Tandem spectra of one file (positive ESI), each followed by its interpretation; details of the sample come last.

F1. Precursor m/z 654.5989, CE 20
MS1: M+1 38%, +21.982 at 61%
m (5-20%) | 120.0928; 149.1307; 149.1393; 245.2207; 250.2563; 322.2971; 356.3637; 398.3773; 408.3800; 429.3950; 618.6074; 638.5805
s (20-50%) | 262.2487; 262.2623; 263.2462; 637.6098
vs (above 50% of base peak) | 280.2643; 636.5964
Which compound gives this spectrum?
Tentatively the lipid Cer 40:1;O4 (C40H79NO5, [M+H]+). Retention 4.9 min.

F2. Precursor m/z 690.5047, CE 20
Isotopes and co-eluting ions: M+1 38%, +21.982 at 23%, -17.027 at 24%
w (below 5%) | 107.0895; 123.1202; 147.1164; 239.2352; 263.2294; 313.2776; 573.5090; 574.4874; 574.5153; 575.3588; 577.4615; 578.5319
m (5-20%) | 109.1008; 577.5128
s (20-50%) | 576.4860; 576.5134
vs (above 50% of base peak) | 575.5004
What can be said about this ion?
Tentative composition C37H73NO8P+. A better scan would help confirm this. (p = 0.85). Retention 4.7 min.
Peak assignments: m/z 109.1008 C8H13+; m/z 576.5134 C33H71NO4P+

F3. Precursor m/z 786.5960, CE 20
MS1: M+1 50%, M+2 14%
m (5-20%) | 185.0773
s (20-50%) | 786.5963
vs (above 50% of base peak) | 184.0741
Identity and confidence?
The ion is C44H85NO8P+. Likely class: Glycerophospholipids. A better scan would help confirm this. (p = 0.98). Retention 4.7 min.

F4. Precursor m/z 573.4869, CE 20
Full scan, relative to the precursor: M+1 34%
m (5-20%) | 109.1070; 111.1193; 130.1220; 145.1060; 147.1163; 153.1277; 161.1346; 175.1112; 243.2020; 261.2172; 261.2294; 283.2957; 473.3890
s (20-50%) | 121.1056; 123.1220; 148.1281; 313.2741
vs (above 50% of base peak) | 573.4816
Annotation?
Tentative composition C37H65O4+. Retention 4.9 min.

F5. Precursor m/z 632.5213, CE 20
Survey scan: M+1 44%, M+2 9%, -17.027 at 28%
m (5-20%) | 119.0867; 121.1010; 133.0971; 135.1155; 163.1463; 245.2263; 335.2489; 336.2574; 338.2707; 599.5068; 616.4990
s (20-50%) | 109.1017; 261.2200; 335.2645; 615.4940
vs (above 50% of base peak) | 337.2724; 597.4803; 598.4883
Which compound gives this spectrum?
The ion is C39H70NO5+. Likely class: Glycerolipids. (p = 0.99). Retention 4.6 min.
Peak assignments: m/z 109.1017 C8H13+; m/z 119.0867 C9H11+; m/z 121.1010 C9H13+; m/z 135.1155 C10H15+; m/z 245.2263 C18H29+; m/z 261.2200 C18H29O+; m/z 337.2724 C21H37O3+; m/z 338.2707 C20H36NO3+; m/z 598.4883 C38H64NO4+ (loss of CH6O); m/z 615.4940 C39H67O5+ (loss of NH3)

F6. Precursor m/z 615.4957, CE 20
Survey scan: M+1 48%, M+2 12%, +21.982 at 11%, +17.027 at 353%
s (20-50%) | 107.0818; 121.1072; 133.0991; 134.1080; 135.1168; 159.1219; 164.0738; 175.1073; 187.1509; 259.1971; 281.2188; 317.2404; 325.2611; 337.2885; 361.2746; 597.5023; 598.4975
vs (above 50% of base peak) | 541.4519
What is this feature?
The ion is C39H67O5+. This ion alone may not settle the call. Some main peaks are unassigned, so the spectrum may be mixed. Retention 4.7 min.

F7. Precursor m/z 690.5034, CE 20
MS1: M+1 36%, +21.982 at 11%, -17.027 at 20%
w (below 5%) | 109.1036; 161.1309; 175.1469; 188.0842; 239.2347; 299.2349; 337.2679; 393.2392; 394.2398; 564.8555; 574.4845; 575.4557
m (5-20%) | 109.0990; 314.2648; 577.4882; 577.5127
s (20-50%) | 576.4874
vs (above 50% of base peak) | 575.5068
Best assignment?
Tentative composition C37H73NO8P+. Likely class: Glycerophospholipids. (p = 0.87). Retention 4.8 min.

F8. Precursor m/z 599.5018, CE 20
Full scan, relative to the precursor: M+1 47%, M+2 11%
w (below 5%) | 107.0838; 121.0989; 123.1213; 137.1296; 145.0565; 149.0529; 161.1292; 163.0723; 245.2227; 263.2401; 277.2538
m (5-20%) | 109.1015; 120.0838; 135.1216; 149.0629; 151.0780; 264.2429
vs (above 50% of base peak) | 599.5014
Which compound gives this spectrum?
By mass alone: 109.1015 C8H13+. Retention 4.9 min.

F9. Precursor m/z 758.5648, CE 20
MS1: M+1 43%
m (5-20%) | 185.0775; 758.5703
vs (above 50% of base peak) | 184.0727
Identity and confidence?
Tentatively the lipid PC 34:2 (C42H80NO8P, [M+H]+). (p = 0.54). Retention 4.7 min.
Peak assignments: m/z 184.0727 C5H15NO4P+; m/z 758.5703 C42H81NO8P+ precursor

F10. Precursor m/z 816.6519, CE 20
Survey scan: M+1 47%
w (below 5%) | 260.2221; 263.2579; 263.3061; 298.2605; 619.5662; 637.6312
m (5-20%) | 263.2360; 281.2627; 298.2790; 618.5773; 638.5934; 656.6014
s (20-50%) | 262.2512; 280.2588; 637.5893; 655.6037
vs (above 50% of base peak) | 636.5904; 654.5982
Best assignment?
Tentatively the lipid HexCer 40:1;O4 (C46H89NO10, [M+H]+). (p = 0.65). Retention 4.8 min.
Peak assignments: m/z 260.2221 C14H30NO3+; m/z 262.2512 C18H32N+; m/z 263.2360 C18H31O+; m/z 618.5773 C40H76NO3+; m/z 619.5662 C40H75O4+; m/z 636.5904 C40H78NO4+; m/z 637.5893 C44H77O2+; m/z 637.6312 C45H81O+; m/z 654.5982 C40H80NO5+

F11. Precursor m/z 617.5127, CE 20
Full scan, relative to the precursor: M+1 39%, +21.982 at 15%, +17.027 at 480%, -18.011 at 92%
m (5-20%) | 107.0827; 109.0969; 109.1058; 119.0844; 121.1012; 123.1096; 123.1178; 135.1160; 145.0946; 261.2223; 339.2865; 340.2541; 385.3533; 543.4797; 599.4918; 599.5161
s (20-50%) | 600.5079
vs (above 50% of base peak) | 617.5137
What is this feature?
Tentative composition C39H69O5+. Retention 4.9 min.

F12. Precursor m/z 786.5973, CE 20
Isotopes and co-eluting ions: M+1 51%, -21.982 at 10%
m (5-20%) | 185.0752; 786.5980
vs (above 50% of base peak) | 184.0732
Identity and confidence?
The ion is C44H85NO8P+. Likely class: Glycerophospholipids. A better scan would help confirm this. (p = 0.98). Retention 4.7 min.
Peak assignments: m/z 184.0732 C5H15NO4P+; m/z 786.5980 C44H85NO8P+ precursor

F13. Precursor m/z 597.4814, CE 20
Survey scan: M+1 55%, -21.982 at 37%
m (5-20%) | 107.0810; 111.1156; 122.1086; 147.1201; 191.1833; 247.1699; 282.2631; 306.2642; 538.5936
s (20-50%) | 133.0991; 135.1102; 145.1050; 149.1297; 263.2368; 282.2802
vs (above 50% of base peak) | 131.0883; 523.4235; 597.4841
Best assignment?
By mass alone: 111.1156 C8H15+. Retention 4.7 min.

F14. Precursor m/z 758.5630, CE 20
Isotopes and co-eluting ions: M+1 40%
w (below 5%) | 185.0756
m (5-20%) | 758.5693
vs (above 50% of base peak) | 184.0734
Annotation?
Tentatively the lipid PC 34:2 (C42H80NO8P, [M+H]+). (p = 0.54). Retention 4.7 min.
Peak assignments: m/z 184.0734 C5H15NO4P+; m/z 758.5693 C42H81NO8P+ precursor

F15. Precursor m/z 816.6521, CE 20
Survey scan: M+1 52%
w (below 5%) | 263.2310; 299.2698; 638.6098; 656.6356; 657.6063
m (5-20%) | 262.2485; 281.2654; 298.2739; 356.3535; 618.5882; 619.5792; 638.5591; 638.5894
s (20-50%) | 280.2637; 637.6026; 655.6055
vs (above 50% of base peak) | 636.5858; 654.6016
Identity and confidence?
C46H90NO10+; most likely C46H89NO10 as [M+H]+. No structure assigned. A better scan would help confirm this. (p = 0.77). Retention 4.9 min.
Peak assignments: m/z 280.2637 C18H34NO+; m/z 298.2739 C18H36NO2+; m/z 356.3535 C22H46NO2+; m/z 618.5882 C40H76NO3+; m/z 619.5792 C44H75O+; m/z 638.6098 C40H80NO4+; m/z 654.6016 C40H80NO5+; m/z 657.6063 C40H81O6+

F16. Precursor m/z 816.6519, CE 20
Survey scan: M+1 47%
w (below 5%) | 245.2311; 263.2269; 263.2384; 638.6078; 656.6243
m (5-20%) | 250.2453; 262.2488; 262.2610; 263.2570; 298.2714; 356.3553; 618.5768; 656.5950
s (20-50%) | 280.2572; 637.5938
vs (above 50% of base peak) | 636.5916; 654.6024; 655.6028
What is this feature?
Tentatively the lipid HexCer 40:1;O4 (C46H89NO10, [M+H]+). (p = 0.65). Retention 4.8 min.
Peak assignments: m/z 263.2384 C18H31O+; m/z 298.2714 C18H36NO2+; m/z 356.3553 C22H46NO2+; m/z 618.5768 C40H76NO3+; m/z 636.5916 C40H78NO4+; m/z 638.6078 C40H80NO4+; m/z 654.6024 C40H80NO5+; m/z 655.6028 C44H79O3+; m/z 656.5950 C43H78NO3+; m/z 656.6243 C40H82NO5+

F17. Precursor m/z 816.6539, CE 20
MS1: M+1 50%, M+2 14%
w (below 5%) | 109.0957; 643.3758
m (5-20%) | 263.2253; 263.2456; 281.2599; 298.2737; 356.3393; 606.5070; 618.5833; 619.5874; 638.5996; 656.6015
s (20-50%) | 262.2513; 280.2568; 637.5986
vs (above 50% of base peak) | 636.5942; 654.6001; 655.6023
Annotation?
Tentatively the lipid HexCer 40:1;O4 (C46H89NO10, [M+H]+). (p = 0.64). Retention 4.8 min.
Peak assignments: m/z 262.2513 C18H32N+; m/z 298.2737 C18H36NO2+; m/z 618.5833 C40H76NO3+; m/z 636.5942 C40H78NO4+; m/z 654.6001 C40H80NO5+; m/z 655.6023 C44H79O3+; m/z 656.6015 C43H78NO3+

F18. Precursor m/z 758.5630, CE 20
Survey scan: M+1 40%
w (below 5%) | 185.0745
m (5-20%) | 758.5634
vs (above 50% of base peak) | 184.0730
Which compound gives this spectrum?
Tentatively the lipid PC 34:2 (C42H80NO8P, [M+H]+). (p = 0.54). Retention 4.7 min.
Peak assignments: m/z 184.0730 C5H15NO4P+; m/z 758.5634 C42H81NO8P+ precursor

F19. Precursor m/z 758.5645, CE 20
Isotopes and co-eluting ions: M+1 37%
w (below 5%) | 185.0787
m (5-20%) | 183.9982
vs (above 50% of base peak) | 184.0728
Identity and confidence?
Tentative composition C42H81NO8P+. (p = 0.88). Retention 4.8 min.
Peak assignments: m/z 184.0728 C5H15NO4P+

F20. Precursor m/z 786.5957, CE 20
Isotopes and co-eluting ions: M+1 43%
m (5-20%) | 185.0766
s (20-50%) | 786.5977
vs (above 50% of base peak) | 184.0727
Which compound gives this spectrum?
Tentative composition C44H85NO8P+. (p = 0.89). Retention 4.7 min.
Peak assignments: m/z 184.0727 C5H15NO4P+; m/z 786.5977 C44H85NO8P+ precursor

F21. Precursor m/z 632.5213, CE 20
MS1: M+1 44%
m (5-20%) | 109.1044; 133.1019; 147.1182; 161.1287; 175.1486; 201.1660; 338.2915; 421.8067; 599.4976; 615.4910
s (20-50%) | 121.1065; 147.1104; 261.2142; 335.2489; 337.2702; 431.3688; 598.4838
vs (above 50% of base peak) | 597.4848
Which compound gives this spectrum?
Tentative composition C39H70NO5+. Likely class: Glycerolipids. (p = 0.82). Retention 4.7 min.
Peak assignments: m/z 133.1019 C10H13+; m/z 147.1182 C11H15+; m/z 175.1486 C13H19+; m/z 337.2702 C21H37O3+; m/z 431.3688 C25H51O5+; m/z 597.4848 C39H65O4+ (loss of H2O + NH3); m/z 598.4838 C38H64NO4+ (loss of CH6O)

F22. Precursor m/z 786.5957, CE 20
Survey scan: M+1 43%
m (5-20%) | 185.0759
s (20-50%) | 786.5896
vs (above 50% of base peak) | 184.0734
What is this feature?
The ion is C44H85NO8P+. Likely class: Glycerophospholipids. A better scan would help confirm this. (p = 0.98). Retention 4.7 min.
Peak assignments: m/z 184.0734 C5H15NO4P+

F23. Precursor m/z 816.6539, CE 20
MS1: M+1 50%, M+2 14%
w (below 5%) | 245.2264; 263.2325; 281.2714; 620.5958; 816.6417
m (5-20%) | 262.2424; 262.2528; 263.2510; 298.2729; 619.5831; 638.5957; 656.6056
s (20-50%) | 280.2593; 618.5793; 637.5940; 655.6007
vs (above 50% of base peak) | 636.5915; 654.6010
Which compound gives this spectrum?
Tentatively the lipid HexCer 40:1;O4 (C46H89NO10, [M+H]+). (p = 0.67). Retention 4.8 min.
Peak assignments: m/z 262.2528 C18H32N+; m/z 298.2729 C18H36NO2+; m/z 618.5793 C40H76NO3+; m/z 636.5915 C40H78NO4+; m/z 654.6010 C40H80NO5+; m/z 655.6007 C44H79O3+

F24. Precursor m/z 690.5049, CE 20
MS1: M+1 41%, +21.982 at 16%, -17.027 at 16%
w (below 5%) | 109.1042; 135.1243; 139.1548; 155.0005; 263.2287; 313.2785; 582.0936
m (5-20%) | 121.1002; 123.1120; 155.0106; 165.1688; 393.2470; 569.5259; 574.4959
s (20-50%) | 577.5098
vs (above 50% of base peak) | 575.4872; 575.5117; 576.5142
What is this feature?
Tentative composition C37H73NO8P+. Retention 4.8 min.

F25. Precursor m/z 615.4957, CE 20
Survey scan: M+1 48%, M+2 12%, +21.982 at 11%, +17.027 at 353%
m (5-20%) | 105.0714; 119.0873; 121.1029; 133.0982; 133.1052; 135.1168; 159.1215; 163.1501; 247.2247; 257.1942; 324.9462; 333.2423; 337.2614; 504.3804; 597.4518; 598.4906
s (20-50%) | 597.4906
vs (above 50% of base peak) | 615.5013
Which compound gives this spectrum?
Tentative composition C39H67O5+. Retention 4.6 min.

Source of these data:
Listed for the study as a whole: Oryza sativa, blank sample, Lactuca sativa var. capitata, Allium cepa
MS platform: Waters Xevo G2 Q-Tof
Run details: tissue: fruit; organism: Lindera praecox
Title: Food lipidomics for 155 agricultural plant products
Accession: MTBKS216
